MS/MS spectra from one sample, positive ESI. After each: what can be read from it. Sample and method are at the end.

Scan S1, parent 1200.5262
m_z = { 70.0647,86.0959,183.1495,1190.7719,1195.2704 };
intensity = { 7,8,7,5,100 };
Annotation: Small ions: 86.0959 C5H12N+, 70.0647 C4H8N+. Formula: undetermined. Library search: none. Elutes at 10.0 min.

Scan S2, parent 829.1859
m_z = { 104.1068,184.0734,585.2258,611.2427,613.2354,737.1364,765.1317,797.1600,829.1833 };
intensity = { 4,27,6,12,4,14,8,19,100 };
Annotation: Neutral losses: CH4O to 797.1600. Small ions: 104.1068 C5H14NO+. Formula: undetermined. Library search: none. Elutes at 19.3 min.

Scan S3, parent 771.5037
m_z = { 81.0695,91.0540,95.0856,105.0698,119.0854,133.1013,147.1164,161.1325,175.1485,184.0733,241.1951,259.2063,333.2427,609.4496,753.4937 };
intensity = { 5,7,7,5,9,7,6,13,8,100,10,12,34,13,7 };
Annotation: Neutral losses: C6H10O5 to 609.4496. Small ions: 161.1325 C12H17+, 147.1164 C11H15+, 133.1013 C10H13+, 119.0854 C9H11+, 95.0856 C7H11+, 91.0540 C7H7+, 81.0695 C6H9+. Formula: undetermined. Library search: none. Elutes at 17.2 min.

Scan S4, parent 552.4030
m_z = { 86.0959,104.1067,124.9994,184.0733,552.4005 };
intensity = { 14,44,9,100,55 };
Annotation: Ion C28H59NO7P+, likely [M+H]+ of C28H58NO7P; structure open. Likely class: Glycerophospholipids. Elutes at 15.4 min.
Peak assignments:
  86.0959 C5H12N+
  104.1067 C5H14NO+
  124.9994 C2H6O4P+
  184.0733 C5H15NO4P+
  552.4005 C28H59NO7P+ (precursor)

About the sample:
Source: Montastraea cavernosa
Acquired on: impact II
Preparation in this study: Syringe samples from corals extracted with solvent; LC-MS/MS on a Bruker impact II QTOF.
This injection: material: coral syringe sample; health: apparently healthy
Data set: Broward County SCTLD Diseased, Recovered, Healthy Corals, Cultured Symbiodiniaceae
Keywords: Stony Coral Tissue Loss Disease, Montastraea cavernosa, Cultured Symbiodiniaceae, Field Corals, Corals, Broward County
